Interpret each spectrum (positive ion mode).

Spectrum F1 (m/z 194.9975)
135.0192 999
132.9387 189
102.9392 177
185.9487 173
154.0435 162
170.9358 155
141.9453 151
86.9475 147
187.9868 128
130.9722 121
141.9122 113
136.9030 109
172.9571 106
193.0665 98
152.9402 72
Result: Reads as inorganic or metal-containing ion. RT 2.0 min.

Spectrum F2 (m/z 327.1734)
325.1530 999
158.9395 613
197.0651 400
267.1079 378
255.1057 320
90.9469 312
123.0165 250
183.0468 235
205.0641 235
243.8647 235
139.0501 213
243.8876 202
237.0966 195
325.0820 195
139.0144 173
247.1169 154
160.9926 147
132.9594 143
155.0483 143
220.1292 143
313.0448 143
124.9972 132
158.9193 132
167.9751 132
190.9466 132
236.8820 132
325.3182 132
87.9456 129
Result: No confident match or formula. RT 10.5 min.

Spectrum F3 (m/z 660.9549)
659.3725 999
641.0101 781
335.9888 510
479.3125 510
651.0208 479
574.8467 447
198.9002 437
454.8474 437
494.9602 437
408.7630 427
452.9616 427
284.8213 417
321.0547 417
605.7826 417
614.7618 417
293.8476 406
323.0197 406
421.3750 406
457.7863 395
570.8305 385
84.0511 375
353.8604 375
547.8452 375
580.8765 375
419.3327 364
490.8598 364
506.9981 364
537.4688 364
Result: Reads as inorganic or metal-containing ion. RT 2.9 min.

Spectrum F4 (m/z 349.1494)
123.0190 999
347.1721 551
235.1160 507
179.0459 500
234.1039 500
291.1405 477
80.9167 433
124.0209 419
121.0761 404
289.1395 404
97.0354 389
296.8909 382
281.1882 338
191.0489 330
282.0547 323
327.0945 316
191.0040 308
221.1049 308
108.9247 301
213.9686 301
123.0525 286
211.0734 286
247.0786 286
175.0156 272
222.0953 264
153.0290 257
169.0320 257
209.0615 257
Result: Unassigned. RT 10.3 min.

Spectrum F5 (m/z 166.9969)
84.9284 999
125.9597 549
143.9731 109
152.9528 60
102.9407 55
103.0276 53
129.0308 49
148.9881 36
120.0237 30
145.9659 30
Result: Reads as inorganic or metal-containing ion. RT 5.2 min.

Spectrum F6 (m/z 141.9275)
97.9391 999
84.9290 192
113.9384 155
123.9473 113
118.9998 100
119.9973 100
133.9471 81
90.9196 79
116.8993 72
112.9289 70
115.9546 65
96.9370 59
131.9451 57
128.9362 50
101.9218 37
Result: Reads as inorganic or metal-containing ion. RT 1.2 min.

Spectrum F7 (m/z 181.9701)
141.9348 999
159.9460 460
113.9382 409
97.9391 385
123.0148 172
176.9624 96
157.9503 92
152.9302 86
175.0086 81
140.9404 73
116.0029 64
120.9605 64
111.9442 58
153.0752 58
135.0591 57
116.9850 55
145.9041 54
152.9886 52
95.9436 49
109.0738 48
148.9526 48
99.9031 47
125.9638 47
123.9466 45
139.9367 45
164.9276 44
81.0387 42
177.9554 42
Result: Reads as inorganic or metal-containing ion. RT 1.8 min.

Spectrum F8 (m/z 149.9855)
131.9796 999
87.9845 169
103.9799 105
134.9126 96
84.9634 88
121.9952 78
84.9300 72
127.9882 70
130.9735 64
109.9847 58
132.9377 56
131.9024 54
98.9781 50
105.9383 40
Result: Reads as inorganic or metal-containing ion. RT 1.5 min.

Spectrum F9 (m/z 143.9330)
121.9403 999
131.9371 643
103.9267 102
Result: Reads as inorganic or metal-containing ion. RT 10.5 min.

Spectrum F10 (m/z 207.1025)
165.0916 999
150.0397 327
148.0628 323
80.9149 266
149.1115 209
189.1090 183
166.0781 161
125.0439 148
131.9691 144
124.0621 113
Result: Precursor loses C2H2O to 165.0916. RT 9.0 min.

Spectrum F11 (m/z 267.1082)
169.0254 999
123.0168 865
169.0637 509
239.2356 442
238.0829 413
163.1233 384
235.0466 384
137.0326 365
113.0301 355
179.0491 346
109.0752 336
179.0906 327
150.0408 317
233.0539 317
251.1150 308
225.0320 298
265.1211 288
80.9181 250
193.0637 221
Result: Unknown. RT 9.2 min.

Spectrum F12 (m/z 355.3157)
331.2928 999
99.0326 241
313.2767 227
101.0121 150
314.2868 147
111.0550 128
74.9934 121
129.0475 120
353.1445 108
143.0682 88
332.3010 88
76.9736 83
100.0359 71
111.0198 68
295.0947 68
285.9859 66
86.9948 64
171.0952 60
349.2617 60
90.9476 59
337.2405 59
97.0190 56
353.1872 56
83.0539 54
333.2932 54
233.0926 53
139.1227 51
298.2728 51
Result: Unknown. RT 8.1 min.

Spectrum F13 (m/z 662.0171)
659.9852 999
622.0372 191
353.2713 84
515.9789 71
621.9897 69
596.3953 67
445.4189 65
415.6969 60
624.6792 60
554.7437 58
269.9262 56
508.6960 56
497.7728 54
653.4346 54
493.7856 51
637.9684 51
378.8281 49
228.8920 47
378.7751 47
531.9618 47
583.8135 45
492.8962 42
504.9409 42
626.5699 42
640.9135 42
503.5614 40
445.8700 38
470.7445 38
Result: Reads as inorganic or metal-containing ion. RT 1.7 min.

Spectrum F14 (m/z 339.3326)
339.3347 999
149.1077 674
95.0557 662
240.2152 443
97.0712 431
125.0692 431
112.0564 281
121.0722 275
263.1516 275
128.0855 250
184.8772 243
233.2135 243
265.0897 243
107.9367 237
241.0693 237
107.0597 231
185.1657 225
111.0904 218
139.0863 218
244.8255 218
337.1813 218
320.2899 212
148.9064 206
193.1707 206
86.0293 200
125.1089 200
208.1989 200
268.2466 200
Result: Not annotated. RT 7.9 min.

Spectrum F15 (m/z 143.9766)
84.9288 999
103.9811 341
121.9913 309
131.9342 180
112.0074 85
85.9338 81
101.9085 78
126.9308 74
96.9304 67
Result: Reads as inorganic or metal-containing ion. RT 1.2 min.

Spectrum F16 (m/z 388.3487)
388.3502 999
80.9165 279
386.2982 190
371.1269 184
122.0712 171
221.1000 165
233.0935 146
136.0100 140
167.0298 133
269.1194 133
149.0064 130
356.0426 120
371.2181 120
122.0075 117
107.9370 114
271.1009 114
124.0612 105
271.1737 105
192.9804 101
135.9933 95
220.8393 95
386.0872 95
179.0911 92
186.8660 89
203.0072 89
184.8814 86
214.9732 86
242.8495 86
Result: No annotation. RT 8.6 min.

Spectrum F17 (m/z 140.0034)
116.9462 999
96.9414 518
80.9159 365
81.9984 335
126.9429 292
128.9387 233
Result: Reads as inorganic or metal-containing ion. RT 7.6 min.

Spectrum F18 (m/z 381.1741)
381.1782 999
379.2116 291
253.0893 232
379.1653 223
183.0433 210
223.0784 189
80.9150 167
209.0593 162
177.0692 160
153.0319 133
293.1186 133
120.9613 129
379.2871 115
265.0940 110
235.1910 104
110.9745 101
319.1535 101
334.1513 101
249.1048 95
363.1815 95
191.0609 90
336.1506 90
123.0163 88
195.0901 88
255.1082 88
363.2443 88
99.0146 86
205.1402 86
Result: Precursor loses CH3NO to 336.1506, C6H8O6 to 205.1402. RT 9.4 min.

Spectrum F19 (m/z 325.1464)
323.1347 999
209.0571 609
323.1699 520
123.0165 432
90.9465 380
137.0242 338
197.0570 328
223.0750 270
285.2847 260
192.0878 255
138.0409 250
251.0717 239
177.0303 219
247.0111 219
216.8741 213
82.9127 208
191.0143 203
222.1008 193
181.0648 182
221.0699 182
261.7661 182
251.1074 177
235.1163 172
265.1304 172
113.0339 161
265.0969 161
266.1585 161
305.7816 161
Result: Unknown. RT 9.2 min.

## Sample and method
MS platform: maXis
Run type: blank
Title: 20200205 FecalKit LCMS Evaluation
MassIVE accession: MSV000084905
